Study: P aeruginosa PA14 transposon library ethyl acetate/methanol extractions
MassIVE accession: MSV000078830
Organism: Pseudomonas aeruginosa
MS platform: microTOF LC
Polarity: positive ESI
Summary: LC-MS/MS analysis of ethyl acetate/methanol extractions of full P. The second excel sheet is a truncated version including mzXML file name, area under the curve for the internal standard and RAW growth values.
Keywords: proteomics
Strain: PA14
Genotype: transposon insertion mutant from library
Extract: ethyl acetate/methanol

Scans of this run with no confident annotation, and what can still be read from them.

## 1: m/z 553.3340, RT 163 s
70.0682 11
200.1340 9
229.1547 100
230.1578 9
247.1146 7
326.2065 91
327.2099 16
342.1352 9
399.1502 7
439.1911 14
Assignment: Tentatively CCC(C)C(NC(=O)C(N)CC(N)=O)C(=O)N1CCCC1C(=O)N1CCCC1C(=O)NC(CC(C)C)C(=O)O or a related isomer (C26H44N6O7, [M+H]+). Likely class: Polypeptides. This scan alone may not settle the call. (p = 0.52).
Peaks:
  m/z 439.1911 C18H27N6O7+ (C8H18 lost)
  m/z 229.1547 C11H21N2O3+
Possible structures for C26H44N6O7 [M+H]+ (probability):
  CCC(C)C(NC(=O)C(N)CC(N)=O)C(=O)N1CCCC1C(=O)N1CCCC1C(=O)NC(CC(C)C)C(=O)O: 0.28
  CCC(C)C(NC(=O)C1CCCN1C(=O)C1CCCN1C(=O)C(NC(=O)C(N)CC(N)=O)C(C)CC)C(=O)O (in silico): 0.08
  none of these: 0.64

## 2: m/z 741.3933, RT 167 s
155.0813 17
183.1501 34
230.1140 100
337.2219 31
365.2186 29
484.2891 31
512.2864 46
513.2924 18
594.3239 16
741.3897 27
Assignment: Tentatively CCC(C)C(NC(=O)C1CCCN1C(=O)CNC(=O)C1CCCN1C(=O)C(N)Cc1ccccc1)C(=O)N1CCCC1C(=O)NC(CC(N)=O)C(=O)O or a related isomer (C36H52N8O9, [M+H]+). (p = 0.63).
Peaks:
  m/z 741.3897 precursor
  m/z 183.1501 C10H19N2O+
  m/z 155.0813 C7H11N2O2+
Possible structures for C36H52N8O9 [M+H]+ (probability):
  CCC(C)C(NC(=O)C1CCCN1C(=O)CNC(=O)C1CCCN1C(=O)C(N)Cc1ccccc1)C(=O)N1CCCC1C(=O)NC(CC(N)=O)C(=O)O: 0.63
  CC(C)CC(NC(=O)C1CCCN1C(=O)CNC(=O)C1CCCN1C(=O)C(N)Cc1ccccc1)C(=O)N1CCCC1C(=O)NC(CC(N)=O)C(=O)O (in silico): 0.03
  none of these: 0.34

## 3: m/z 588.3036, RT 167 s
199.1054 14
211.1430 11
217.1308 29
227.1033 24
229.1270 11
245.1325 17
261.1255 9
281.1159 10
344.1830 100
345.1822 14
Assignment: Likely formula C29H41N5O8 ([M+H]+, ion C29H42N5O8+). This scan alone may not settle the call. (p = 0.84).
Peaks:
  m/z 245.1325 C19H17+
  m/z 229.1270 C9H17N4O3+
  m/z 227.1033 C10H15N2O4+
  m/z 217.1308 C8H17N4O3+
  m/z 211.1430 C11H19N2O2+

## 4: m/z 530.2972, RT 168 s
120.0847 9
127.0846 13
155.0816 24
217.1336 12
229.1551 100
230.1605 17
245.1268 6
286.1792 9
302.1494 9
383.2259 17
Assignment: Tentatively CCC(C)C(NC(=O)C1CCCN1C(=O)C(Cc1ccccc1)NC(=O)C1CCCN1C(=O)CN)C(=O)O or a related isomer (C27H39N5O6, [M+H]+). Likely class: Polypeptides. (p = 0.52).
Peaks:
  m/z 229.1551 C11H21N2O3+
  m/z 217.1336 C13H17N2O+
  m/z 155.0816 C7H11N2O2+
Possible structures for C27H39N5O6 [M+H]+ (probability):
  CCC(C)C(NC(=O)C1CCCN1C(=O)C(Cc1ccccc1)NC(=O)C1CCCN1C(=O)CN)C(=O)O: 0.22
  CC(C)CC(NC(=O)C1CCCN1C(=O)C(Cc1ccccc1)NC(=O)C1CCCN1C(=O)CN)C(=O)O: 0.17
  CCC(C)C(NC(=O)C1CCCN1C(=O)C(Cc1ccccc1)NC(=O)CNC(=O)C1CCCN1)C(=O)O (in silico): 0.03
  none of these: 0.58

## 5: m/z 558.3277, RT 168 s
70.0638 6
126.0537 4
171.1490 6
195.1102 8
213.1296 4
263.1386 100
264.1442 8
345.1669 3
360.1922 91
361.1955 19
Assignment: Likely CC(C)C(N)C(=O)NC(C(=O)N1CCCC1C(=O)N1CCCC1C(=O)NC(Cc1ccccc1)C(=O)O)C(C)C or a close isomer (C29H43N5O6, [M+H]+). Likely class: Polypeptides. (p = 0.77).
Peaks:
  m/z 360.1922 C19H26N3O4+ (C10H18N2O2 lost)
  m/z 263.1386 C14H19N2O3+
  m/z 171.1490 C9H19N2O+
  m/z 70.0638 C4H8N+
Possible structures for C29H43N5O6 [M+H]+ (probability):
  CC(C)C(N)C(=O)NC(C(=O)N1CCCC1C(=O)N1CCCC1C(=O)NC(Cc1ccccc1)C(=O)O)C(C)C: 0.77
  none of these: 0.23

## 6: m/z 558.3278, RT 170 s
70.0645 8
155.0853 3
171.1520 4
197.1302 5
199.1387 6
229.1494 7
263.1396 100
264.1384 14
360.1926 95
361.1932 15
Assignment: Likely CC(C)C(N)C(=O)NC(C(=O)N1CCCC1C(=O)N1CCCC1C(=O)NC(Cc1ccccc1)C(=O)O)C(C)C or a close isomer (C29H43N5O6, [M+H]+). Likely class: Polypeptides. (p = 0.76).
Peaks:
  m/z 360.1926 C19H26N3O4+ (C10H18N2O2 lost)
  m/z 264.1384 C18H18NO+
  m/z 263.1396 C14H19N2O3+
  m/z 70.0645 C4H8N+
Possible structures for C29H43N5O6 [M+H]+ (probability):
  CC(C)C(N)C(=O)NC(C(=O)N1CCCC1C(=O)N1CCCC1C(=O)NC(Cc1ccccc1)C(=O)O)C(C)C: 0.76
  none of these: 0.24

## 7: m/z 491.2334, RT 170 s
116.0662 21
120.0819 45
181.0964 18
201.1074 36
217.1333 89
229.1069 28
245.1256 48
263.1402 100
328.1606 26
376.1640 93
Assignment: Tentative composition C24H35N4O5S+. (p = 0.56).
Peaks:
  m/z 376.1640 C22H22N3O3+ (C2H13NO2S lost)
  m/z 217.1333 C13H17N2O+
  m/z 201.1074 C9H17N2OS+
  m/z 181.0964 C9H13N2O2+
  m/z 120.0819 C8H10N+

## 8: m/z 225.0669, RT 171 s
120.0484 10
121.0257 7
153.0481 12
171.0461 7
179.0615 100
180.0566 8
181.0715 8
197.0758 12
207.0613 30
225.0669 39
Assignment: Likely phenazine-1-carboxylic acid, O=C(O)c1cccc2nc3ccccc3nc12 (C13H8N2O2, [M+H]+). This scan alone may not settle the call. (p = 0.85).
Peaks:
  m/z 225.0669 precursor
  m/z 179.0615 C12H7N2+ (CH2O2 lost)
Possible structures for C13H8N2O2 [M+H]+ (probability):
  phenazine-1-carboxylic acid, O=C(O)c1cccc2nc3ccccc3nc12: 0.85
  none of these: 0.15
